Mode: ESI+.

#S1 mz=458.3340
(89.060 | 100) C4H9O2+; (145.122 | 39) C8H17O2+; (101.096 | 25) C6H13O+; (133.086 | 24); (189.148 | 19) C10H21O3+
(83.086 | 10) C6H11+; (87.045 | 8) C4H7O2+; (177.112 | 8); (117.091 | 8) C6H13O2+; (131.107 | 5) C7H15O2+
(90.063 | 5); (441.307 | 5) C21H45O9+ (loss of NH3); (131.070 | 5); (103.076 | 4) C5H11O2+; (135.065 | 4) C5H11O4+
(146.126 | 4); (220.169 | 3); (325.212 | 3); (117.055 | 3); (173.081 | 3)
(154.122 | 3); (81.070 | 3); (101.060 | 3); (125.096 | 3); (147.101 | 3)
(189.112 | 3); (95.086 | 3); (103.039 | 3)
Annotation: Ion formula probably C21H48NO9+. Confidence 0.68. Observed at 211 s.

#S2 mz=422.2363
(231.122 | 100) C11H19O5+; (213.112 | 93) C11H17O4+; (227.127 | 93); (245.138 | 84) C12H21O5+; (387.201 | 80) C19H31O8+ (loss of H2O + NH3)
(175.096 | 64) C8H15O4+; (217.107 | 60) C10H17O5+; (189.112 | 51) C9H17O4+; (83.086 | 50) C6H11+; (143.070 | 44) C7H11O3+
(125.096 | 43) C8H13O+; (89.060 | 39) C4H9O2+; (111.081 | 31) C7H11O+; (131.070 | 26); (157.086 | 25) C8H13O3+
(388.204 | 22); (97.102 | 21) C7H13+; (87.045 | 20) C4H7O2+; (133.086 | 19); (173.081 | 19) C8H13O4+
(199.096 | 19) C10H15O4+; (101.060 | 18) C5H9O2+; (369.190 | 16) C19H29O7+ (loss of 2 H2O + NH3); (161.081 | 16) C7H13O4+; (228.131 | 15)
(246.141 | 14); (232.126 | 14); (214.115 | 13)
Annotation: Ion formula probably C19H36NO9+. Observed at 211 s.

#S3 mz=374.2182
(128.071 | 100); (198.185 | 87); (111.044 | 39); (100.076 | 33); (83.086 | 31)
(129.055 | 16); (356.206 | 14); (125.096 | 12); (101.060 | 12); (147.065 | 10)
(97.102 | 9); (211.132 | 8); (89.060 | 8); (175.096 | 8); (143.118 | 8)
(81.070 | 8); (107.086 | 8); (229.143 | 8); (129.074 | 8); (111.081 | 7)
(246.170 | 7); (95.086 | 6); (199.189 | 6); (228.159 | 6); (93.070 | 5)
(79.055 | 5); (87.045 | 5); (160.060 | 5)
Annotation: Candidate ion formulas, none certain: C18H32NO7+ (score 0.84, explains 90%). The first would be C18H31NO7 as [M+H]+. If C18H32NO7+: main product ions: 356.206 C18H30NO6+, 246.170 C12H24NO4+, 228.159 C12H22NO3+, 211.132 C12H19O3+, 198.185 C12H24NO+, 175.096 C8H15O4+, 160.060 C6H10NO4+, 147.065 C6H11O4+, 129.055 C6H9O3+, 128.071 C6H10NO2+, 125.096 C8H13O+, 111.081 C7H11O+, 111.044 C6H7O2+, 107.086 C8H11+, 101.060 C5H9O2+, 100.076 C5H10NO+, 97.102 C7H13+, 95.086 C7H11+, 93.070 C7H9+, 89.060 C4H9O2+, 87.045 C4H7O2+, 83.086 C6H11+, 81.070 C6H9+, 79.055 C6H7+. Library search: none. Observed at 213 s.

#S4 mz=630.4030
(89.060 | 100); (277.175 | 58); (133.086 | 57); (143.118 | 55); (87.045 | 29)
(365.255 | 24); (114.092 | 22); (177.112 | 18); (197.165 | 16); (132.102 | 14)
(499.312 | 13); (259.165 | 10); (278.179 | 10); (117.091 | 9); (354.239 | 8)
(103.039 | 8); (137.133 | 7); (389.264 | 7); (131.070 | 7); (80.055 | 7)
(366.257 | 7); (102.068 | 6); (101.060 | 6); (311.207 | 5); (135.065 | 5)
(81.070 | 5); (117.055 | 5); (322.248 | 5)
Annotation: Fragments with one fitting formula: 137.133 C10H17+, 117.091 C6H13O2+, 114.092 C6H12NO+, 103.039 C4H7O3+, 101.060 C5H9O2+, 89.060 C4H9O2+, 87.045 C4H7O2+, 81.070 C6H9+. No confident formula. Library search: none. Observed at 213 s.

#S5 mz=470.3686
(117.091 | 100) C6H13O2+; (175.133 | 44) C9H19O3+; (89.060 | 19) C4H9O2+; (425.310 | 16) C21H45O8+ (loss of C2H7N); (233.174 | 14) C12H25O4+
(133.086 | 12); (115.076 | 8) C6H11O2+; (87.045 | 8) C4H7O2+; (118.094 | 7); (251.185 | 6) C12H27O5+
(176.136 | 5); (426.313 | 5); (103.039 | 5) C4H7O3+; (99.081 | 4); (101.060 | 4)
(101.096 | 3); (177.112 | 3); (131.070 | 3); (291.216 | 3); (103.076 | 3)
(470.370 | 3) C23H52NO8+ (precursor); (447.347 | 3); (234.178 | 3); (80.055 | 3); (152.143 | 2)
(102.068 | 2); (309.226 | 2); (367.269 | 2)
Annotation: Ion C23H52NO8+, likely [M+NH4]+ of C23H48O8; structure open. Confidence 0.78. Observed at 214 s.
Possible structures for C23H48O8 [M+NH4]+ (probability): CCOCC(C)OCC(C)OCC(C)OCC(C)OCC(C)OCC(C)OCC(C)O 0.37; CCOC(C)COC(C)COC(C)COC(C)COC(C)COC(C)COC(C)CO 0.09; none of these 0.54

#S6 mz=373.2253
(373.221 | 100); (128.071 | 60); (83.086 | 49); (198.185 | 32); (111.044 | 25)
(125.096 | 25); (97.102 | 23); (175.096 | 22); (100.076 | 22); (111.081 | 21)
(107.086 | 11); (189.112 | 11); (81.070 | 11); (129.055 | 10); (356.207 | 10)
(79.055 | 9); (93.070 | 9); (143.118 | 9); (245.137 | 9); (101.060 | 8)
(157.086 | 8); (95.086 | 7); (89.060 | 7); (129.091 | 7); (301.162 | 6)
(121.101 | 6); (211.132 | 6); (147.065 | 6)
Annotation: Fragments with one fitting formula: 157.086 C8H13O3+, 125.096 C8H13O+, 121.101 C9H13+, 111.081 C7H11O+, 111.044 C6H7O2+, 107.086 C8H11+, 101.060 C5H9O2+, 100.076 C5H10NO+, 97.102 C7H13+, 95.086 C7H11+, 93.070 C7H9+, 89.060 C4H9O2+, 83.086 C6H11+, 81.070 C6H9+, 79.055 C6H7+. No confident formula. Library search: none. Observed at 214 s.

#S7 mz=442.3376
(117.091 | 100) C6H13O2+; (175.133 | 37) C9H19O3+; (233.174 | 12) C12H25O4+; (425.310 | 11) C21H45O8+ (loss of NH3); (118.094 | 7)
(115.076 | 7) C6H11O2+; (176.136 | 5); (251.185 | 4) C12H27O5+; (99.081 | 4) C6H11O+; (426.314 | 3)
(101.096 | 3); (291.216 | 2); (234.178 | 2); (89.060 | 1); (309.226 | 1)
(97.065 | 1); (193.144 | 1)
Annotation: [M+NH4]+ of C21H44O8, probably PPG (7), CC(O)COC(C)COC(C)COC(C)COC(C)COC(C)COC(C)CO. Class: Organooxygen compounds. Confidence 0.76. Observed at 214 s.
Possible structures for C21H44O8 [M+NH4]+ (probability): PPG (7), CC(O)COC(C)COC(C)COC(C)COC(C)COC(C)COC(C)CO 0.76; CC(O)COCC(C)OCC(C)OCC(C)OCC(C)OCC(C)OCC(C)O 0.04; none of these 0.20

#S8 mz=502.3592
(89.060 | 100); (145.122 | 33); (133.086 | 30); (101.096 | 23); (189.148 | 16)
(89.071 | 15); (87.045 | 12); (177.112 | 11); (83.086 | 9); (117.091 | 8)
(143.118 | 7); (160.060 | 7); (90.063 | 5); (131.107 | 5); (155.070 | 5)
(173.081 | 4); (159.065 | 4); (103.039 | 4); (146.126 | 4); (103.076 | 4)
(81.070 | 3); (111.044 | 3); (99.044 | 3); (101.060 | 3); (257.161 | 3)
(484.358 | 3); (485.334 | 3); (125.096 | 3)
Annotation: Fragments with one fitting formula: 117.091 C6H13O2+, 101.096 C6H13O+, 89.071 C3H9N2O+, 89.060 C4H9O2+, 87.045 C4H7O2+, 83.086 C6H11+. No confident formula. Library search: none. Observed at 214 s.

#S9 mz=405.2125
(227.127 | 100) C12H19O4+; (387.201 | 62) C19H31O8+ (loss of H2O); (143.070 | 55) C7H11O3+; (213.112 | 52) C11H17O4+; (125.096 | 44) C8H13O+
(189.112 | 42) C9H17O4+; (83.086 | 38) C6H11+; (199.096 | 34) C10H15O4+; (175.096 | 30) C8H15O4+; (245.138 | 30) C12H21O5+
(217.107 | 29) C10H17O5+; (97.102 | 28) C7H13+; (101.060 | 23) C5H9O2+; (231.122 | 19) C11H19O5+; (111.081 | 19) C7H11O+
(388.205 | 17); (228.131 | 15); (161.081 | 14) C7H13O4+; (125.060 | 13) C7H9O2+; (157.086 | 12) C8H13O3+
(89.060 | 12) C4H9O2+; (97.065 | 11) C6H9O+; (369.190 | 10) C19H29O7+ (loss of 2 H2O); (107.086 | 10) C8H11+; (171.101 | 10) C9H15O3+
(79.055 | 9) C6H7+; (214.115 | 8); (81.070 | 6) C6H9+
Annotation: Ion formula probably C19H33O9+. Observed at 215 s.

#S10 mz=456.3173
(131.070 | 100); (89.060 | 44) C4H9O2+; (117.091 | 25) C6H13O2+; (189.112 | 24) C9H17O4+; (133.086 | 19)
(103.076 | 16) C5H11O2+; (101.060 | 15) C5H9O2+; (87.045 | 11) C4H7O2+; (145.122 | 9) C8H17O2+; (175.133 | 9) C9H19O3+
(115.076 | 8) C6H11O2+; (103.039 | 7) C4H7O3+; (132.074 | 7); (101.096 | 6) C6H13O+; (177.112 | 5)
(447.346 | 4); (83.086 | 4) C6H11+; (81.070 | 4) C6H9+; (189.148 | 3); (95.086 | 3)
(247.153 | 3); (137.132 | 3); (143.118 | 3); (125.096 | 3); (97.065 | 3)
(190.116 | 3); (85.065 | 3); (93.070 | 3)
Annotation: Ion C21H46NO9+, likely [M+NH4]+ of C21H42O9; structure open. This scan alone may not settle the call. Confidence 0.83. Observed at 215 s.

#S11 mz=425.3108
(117.091 | 100) C6H13O2+; (175.133 | 24) C9H19O3+; (115.076 | 8) C6H11O2+; (118.094 | 7); (233.175 | 6) C12H25O4+
(99.081 | 6) C6H11O+; (176.136 | 3); (101.096 | 3); (89.060 | 2); (97.065 | 2)
(251.185 | 2); (81.071 | 1); (133.086 | 1); (157.122 | 1); (234.178 | 1)
Annotation: Tentatively PPG (7), CC(O)COC(C)COC(C)COC(C)COC(C)COC(C)COC(C)CO (C21H44O8, [M+H]+). Confidence 0.69. Observed at 215 s.
Possible structures for C21H44O8 [M+H]+ (probability): PPG (7), CC(O)COC(C)COC(C)COC(C)COC(C)COC(C)COC(C)CO 0.69; CC(O)COCC(C)OCC(C)OCC(C)OCC(C)OCC(C)OCC(C)O 0.07; OCCCOCCCOCCCOCCCOCCCOCCCOCCCO 0.06; none of these 0.18

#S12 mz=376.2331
(83.086 | 100) C6H11+; (112.076 | 90); (229.143 | 73) C12H21O4+; (129.055 | 72) C6H9O3+; (125.096 | 70) C8H13O+
(147.065 | 64) C6H11O4+; (217.143 | 64) C11H21O4+; (111.044 | 59) C6H7O2+; (359.243 | 52); (211.133 | 51) C12H19O3+
(97.102 | 48) C7H13+; (101.060 | 45) C5H9O2+; (107.086 | 29) C8H11+; (101.096 | 27) C6H13O+; (89.060 | 25) C4H9O2+
(119.107 | 22) C6H15O2+; (81.070 | 19) C6H9+; (143.107 | 19) C8H15O2+; (247.153 | 17); (79.055 | 16) C6H7+
(141.091 | 15) C8H13O2+; (95.086 | 14) C7H11+; (86.097 | 14); (258.133 | 13) C12H20NO5+; (83.050 | 13) C5H7O+
(230.146 | 13); (153.066 | 12); (130.050 | 11)
Annotation: Ion formula probably C18H34NO7+. This spectrum alone may not be enough to confirm it. Confidence 0.52. Observed at 217 s.

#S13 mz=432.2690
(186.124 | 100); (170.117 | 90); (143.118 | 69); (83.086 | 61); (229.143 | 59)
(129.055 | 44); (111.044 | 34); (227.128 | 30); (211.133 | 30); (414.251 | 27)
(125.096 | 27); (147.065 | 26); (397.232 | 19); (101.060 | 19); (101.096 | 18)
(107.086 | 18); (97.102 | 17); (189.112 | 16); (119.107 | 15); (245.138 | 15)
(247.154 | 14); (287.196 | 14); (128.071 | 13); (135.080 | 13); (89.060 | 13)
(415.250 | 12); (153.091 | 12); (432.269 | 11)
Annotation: Losses from the precursor: H2O + NH3 to 397.232. Fragments with one fitting formula: 125.096 C8H13O+, 119.107 C6H15O2+, 111.044 C6H7O2+, 107.086 C8H11+, 101.096 C6H13O+, 101.060 C5H9O2+, 97.102 C7H13+, 89.060 C4H9O2+, 83.086 C6H11+. No confident formula. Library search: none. Observed at 218 s.

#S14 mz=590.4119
(89.060 | 100) C4H9O2+; (133.086 | 35); (145.122 | 27) C8H17O2+; (101.096 | 19) C6H13O+; (87.045 | 14) C4H7O2+
(189.148 | 13) C10H21O3+; (177.112 | 13); (117.091 | 9) C6H13O2+; (83.086 | 7) C6H11+; (131.070 | 5)
(90.063 | 5); (101.060 | 4) C5H9O2+; (103.039 | 4) C4H7O3+; (131.107 | 4); (102.068 | 4)
(103.076 | 3); (146.126 | 3); (175.097 | 3); (221.138 | 3); (134.089 | 3)
(283.175 | 2); (80.055 | 2); (447.346 | 2); (107.071 | 2); (143.118 | 2)
(161.117 | 2); (590.407 | 2) C27H60NO12+ (precursor); (175.133 | 2)
Annotation: Ion formula probably C27H60NO12+. Confidence 0.80. Observed at 219 s.

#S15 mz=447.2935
(447.292 | 100) C21H44NaO8+ (precursor); (89.060 | 5) C4H9O2+; (133.086 | 3); (101.060 | 2) C5H9O2+; (83.086 | 2) C6H11+
(87.045 | 1) C4H7O2+; (125.096 | 1) C8H13O+; (143.119 | 1); (81.071 | 1) C6H9+; (215.130 | 1)
(214.144 | 1); (111.044 | 1) C6H7O2+; (189.114 | 1); (99.044 | 1) C5H7O2+; (95.086 | 1) C7H11+
(107.086 | 1) C8H11+; (121.077 | 1); (97.102 | 1) C7H13+; (129.055 | 1) C6H9O3+; (227.131 | 1)
(109.101 | 1) C8H13+; (114.092 | 1); (101.096 | 1) C6H13O+; (177.112 | 1); (103.040 | 1) C4H7O3+
(171.116 | 1); (93.070 | 1) C7H9+; (79.055 | 1) C6H7+
Annotation: Ion C21H44NaO8+, likely [M+Na]+ of C21H44O8; structure open. This ion alone may not settle the call. Confidence 0.78. Observed at 220 s.

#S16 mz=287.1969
(83.086 | 100) C6H11+; (143.118 | 90) C7H15N2O+; (119.107 | 56) C6H15O2+; (101.096 | 47) C6H13O+; (287.197 | 25) C14H27N2O4+ (precursor)
(243.207 | 13) C13H27N2O2+ (loss of CO2); (126.091 | 11) C7H12NO+; (125.096 | 9) C8H13O+; (149.132 | 8) C11H17+; (144.122 | 8)
(111.044 | 8) C6H7O2+; (231.159 | 8) C12H23O4+ (loss of C2H4N2); (84.089 | 7); (97.102 | 7) C7H13+; (81.070 | 7) C6H9+
(90.055 | 7) C3H8NO2+; (101.060 | 6) C5H9O2+; (98.097 | 5) C6H12N+; (107.086 | 5) C8H11+; (100.112 | 5) C6H14N+
(129.055 | 5) C6H9O3+; (120.110 | 4); (167.143 | 4); (97.065 | 4); (95.086 | 4)
(102.100 | 4); (147.065 | 4); (109.101 | 4)
Annotation: Ion C14H27N2O4+, likely [M+H]+ of C14H26N2O4; structure open. Confidence 0.71. Observed at 220 s.

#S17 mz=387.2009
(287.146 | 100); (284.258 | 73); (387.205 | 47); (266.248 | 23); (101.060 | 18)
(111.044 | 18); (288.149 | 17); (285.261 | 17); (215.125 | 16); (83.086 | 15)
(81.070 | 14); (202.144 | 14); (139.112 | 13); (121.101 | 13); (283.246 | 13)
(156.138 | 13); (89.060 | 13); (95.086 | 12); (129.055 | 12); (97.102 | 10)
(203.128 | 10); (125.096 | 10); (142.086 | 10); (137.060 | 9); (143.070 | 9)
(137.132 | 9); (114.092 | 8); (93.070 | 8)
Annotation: Ion formula probably C19H31O8+. This scan alone may not settle the call. Observed at 220 s.

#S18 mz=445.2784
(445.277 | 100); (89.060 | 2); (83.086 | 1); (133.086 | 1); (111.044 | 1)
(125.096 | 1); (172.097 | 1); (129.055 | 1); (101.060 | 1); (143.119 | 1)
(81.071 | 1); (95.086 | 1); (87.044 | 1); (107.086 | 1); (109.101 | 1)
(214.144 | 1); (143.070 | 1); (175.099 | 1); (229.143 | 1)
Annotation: Fragments with one fitting formula: 129.055 C6H9O3+, 125.096 C8H13O+, 111.044 C6H7O2+, 109.101 C8H13+, 107.086 C8H11+, 101.060 C5H9O2+, 95.086 C7H11+, 89.060 C4H9O2+, 87.044 C4H7O2+, 83.086 C6H11+, 81.071 C6H9+. No confident formula. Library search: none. Observed at 221 s.

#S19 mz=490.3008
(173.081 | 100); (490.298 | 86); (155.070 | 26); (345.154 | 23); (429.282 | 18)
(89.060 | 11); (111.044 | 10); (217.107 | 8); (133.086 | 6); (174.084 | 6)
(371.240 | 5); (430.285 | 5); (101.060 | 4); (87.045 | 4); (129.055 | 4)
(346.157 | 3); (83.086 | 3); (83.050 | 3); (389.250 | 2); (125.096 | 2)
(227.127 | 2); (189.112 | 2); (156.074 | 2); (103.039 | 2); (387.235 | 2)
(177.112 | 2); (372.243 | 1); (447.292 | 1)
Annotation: Fragments with one fitting formula: 111.044 C6H7O2+, 89.060 C4H9O2+. No confident formula. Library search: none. Observed at 221 s.

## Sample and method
Listed for the study as a whole: Homo sapiens, environmental samples
Instrument: Orbitrap (Q-Exactive)
Preparation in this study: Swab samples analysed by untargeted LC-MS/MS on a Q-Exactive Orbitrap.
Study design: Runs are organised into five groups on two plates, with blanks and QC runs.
Material: swab
